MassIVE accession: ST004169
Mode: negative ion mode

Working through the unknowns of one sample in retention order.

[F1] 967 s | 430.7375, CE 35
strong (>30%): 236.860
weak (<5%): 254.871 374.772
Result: Reads as inorganic or metal-containing ion. (p = 0.80)

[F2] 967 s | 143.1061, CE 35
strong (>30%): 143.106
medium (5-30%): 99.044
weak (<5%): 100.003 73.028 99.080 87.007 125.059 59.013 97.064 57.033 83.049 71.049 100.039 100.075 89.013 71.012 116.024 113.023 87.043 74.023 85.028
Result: Mass differences fit C2H6O to 97.064, C4H8 to 87.043. Small ions: 73.028 C3H5O2-, 59.013 C2H3O2-, 57.033 C3H5O-. No formula scored well. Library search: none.

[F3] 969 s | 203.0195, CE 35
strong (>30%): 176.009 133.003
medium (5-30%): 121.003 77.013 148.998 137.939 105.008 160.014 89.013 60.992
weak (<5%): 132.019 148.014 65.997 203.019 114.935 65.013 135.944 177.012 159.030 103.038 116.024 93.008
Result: Mass differences fit HCN to 176.009, HNCO to 160.014. No formula scored well. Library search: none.

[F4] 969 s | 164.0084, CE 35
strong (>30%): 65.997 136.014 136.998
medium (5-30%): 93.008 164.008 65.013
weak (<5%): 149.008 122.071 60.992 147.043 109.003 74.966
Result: Probably not a sample metabolite as such: magnesium adduct ion, MgC5H4N2O3-. (p = 0.56)

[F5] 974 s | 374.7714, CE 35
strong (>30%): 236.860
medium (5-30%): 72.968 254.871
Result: Reads as inorganic or metal-containing ion. (p = 0.80)

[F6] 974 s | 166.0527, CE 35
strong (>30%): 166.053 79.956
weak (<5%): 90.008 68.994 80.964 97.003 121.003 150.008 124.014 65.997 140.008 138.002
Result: Candidate ion formulas, none certain: C5H12NO3S- 0.27. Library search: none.

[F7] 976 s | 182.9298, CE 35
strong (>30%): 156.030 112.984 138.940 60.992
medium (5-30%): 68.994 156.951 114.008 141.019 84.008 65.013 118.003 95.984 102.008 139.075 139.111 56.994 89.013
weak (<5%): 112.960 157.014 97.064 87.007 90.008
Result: Mass differences fit CO2 to 138.940. No formula scored well. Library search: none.

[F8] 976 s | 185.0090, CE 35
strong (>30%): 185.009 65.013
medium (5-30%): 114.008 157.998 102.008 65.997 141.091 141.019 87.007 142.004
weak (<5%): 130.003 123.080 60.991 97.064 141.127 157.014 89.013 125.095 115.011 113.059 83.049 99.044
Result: Mass differences fit HCN to 157.998, HNCO to 142.004, CO2 to 141.019. Small ions: 87.007 C3H3O3-. No formula scored well. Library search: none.

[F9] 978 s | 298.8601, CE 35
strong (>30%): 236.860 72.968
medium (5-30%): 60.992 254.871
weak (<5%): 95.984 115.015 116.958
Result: Reads as inorganic or metal-containing ion. (p = 0.80)

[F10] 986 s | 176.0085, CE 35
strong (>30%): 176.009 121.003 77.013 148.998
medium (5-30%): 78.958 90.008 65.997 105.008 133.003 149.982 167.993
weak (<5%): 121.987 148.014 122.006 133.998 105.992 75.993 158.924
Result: Mass differences fit HCN to 148.998, C3H2O3 to 90.008. No formula scored well. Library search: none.

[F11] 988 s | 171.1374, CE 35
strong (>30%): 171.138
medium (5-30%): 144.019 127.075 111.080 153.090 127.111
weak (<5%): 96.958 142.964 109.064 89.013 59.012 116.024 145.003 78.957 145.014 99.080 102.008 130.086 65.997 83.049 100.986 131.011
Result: Small ions: 59.012 C2H3O2-. No formula scored well. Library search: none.

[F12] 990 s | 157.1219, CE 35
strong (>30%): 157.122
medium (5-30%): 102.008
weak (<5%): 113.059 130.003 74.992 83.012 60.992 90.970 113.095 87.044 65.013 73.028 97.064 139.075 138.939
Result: Small ions: 87.044 C4H7O2-, 73.028 C3H5O2-. No formula scored well. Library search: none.

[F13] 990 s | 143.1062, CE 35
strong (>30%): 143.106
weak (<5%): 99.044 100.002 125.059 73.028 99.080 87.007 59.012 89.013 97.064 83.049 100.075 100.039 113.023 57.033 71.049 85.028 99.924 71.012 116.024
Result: Mass differences fit C2H6O to 97.064. Small ions: 73.028 C3H5O2-, 71.012 C3H3O2-, 59.012 C2H3O2-, 57.033 C3H5O-. No formula scored well. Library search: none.

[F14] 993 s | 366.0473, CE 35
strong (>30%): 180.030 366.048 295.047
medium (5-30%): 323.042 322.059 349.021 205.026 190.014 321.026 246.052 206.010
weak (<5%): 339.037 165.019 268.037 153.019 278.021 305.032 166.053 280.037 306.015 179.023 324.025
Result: Mass differences fit NH3 to 349.021, HNCO to 323.042, CO2 to 322.059, C6H8O6 to 190.014. Candidate ion formulas, none certain: C15H13ClN3O6- 0.16. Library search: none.

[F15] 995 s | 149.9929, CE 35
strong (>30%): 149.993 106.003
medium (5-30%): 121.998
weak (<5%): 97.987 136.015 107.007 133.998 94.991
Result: Mass differences fit CO to 121.998, CO2 to 106.003. No formula scored well. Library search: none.

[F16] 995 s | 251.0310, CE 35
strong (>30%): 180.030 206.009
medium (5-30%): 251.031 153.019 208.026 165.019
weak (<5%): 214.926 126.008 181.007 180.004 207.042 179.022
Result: Mass differences fit CH3NO to 206.009. Candidate ion formulas, none certain: C10H7N2O6- 0.83. Assuming C10H7N2O6-: peaks explained: 208.026 C9H6NO5-, 180.030 C8H6NO4-, 165.019 C8H5O4-, 153.019 C7H5O4-. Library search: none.

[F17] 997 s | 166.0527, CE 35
strong (>30%): 166.053 [C5H12NO3S- (precursor)] 79.956
weak (<5%): 80.964 [HO3S- loss of C5H11N] 90.008 68.994 97.003 140.009
Result: Ion C5H12NO3S-, likely [M-H]- of C5H13NO3S; structure open. Class: Organic sulfonic acids and derivatives. (p = 0.81).
Structure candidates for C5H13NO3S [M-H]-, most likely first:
- 6% 5-aminopentane-1-sulfonic acid, NCCCCCS(=O)(=O)O
- 5% 2-(propylamino)ethanesulfonic acid, CCCNCCS(=O)(=O)O
- 4% 2-methyl-1-(methylamino)propane-1-sulfonic acid, CNC(C(C)C)S(=O)(=O)O
- 4% 3-amino-2-methylbutane-2-sulfonic acid, CC(N)C(C)(C)S(=O)(=O)O
- 81% something else

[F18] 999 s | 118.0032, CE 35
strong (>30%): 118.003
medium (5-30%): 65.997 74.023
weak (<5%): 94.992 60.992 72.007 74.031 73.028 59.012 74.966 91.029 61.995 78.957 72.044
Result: No formula scored well. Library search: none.

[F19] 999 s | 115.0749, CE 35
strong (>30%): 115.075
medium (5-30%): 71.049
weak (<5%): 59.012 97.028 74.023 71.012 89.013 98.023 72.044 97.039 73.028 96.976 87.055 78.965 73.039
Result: Mass differences fit C4H8 to 59.012. Candidate ion formulas, none certain: C6H11O2- 0.55. Top candidate: [M-H]- of C6H12O2. Assuming C6H11O2-: peaks explained: 73.028 C3H5O2-, 71.049 C4H7O-, 71.012 C3H3O2-, 59.012 C2H3O2-. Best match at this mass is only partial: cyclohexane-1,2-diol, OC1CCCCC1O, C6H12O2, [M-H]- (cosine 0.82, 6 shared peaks).

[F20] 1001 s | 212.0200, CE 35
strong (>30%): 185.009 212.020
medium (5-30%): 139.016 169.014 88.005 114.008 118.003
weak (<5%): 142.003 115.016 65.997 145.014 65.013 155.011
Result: Mass differences fit HCN to 185.009. Candidate ion formulas, none certain: C8H6NO6- 0.96. Top candidate: [M-H]- of C8H7NO6. Assuming C8H6NO6-: fragments: 185.009 C7H5O6-, 169.014 C7H5O5-, 88.005 C2H2NO3-. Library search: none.

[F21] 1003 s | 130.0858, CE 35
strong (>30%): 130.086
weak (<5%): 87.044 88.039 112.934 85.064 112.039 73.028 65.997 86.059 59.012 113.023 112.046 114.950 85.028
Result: Mass differences fit C3H6 to 88.039, CH3NO to 85.064, C2H7N to 85.028. Small ions: 88.039 C3H6NO2-, 87.044 C4H7O2-, 86.059 C4H8NO-, 73.028 C3H5O2-, 59.012 C2H3O2-. No formula scored well. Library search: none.

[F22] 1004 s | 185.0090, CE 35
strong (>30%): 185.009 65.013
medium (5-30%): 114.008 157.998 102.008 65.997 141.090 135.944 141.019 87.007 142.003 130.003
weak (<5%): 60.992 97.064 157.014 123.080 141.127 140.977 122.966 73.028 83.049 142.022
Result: Mass differences fit HCN to 157.998, HNCO to 142.003, CO2 to 141.019. Small ions: 87.007 C3H3O3-. No formula scored well. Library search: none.
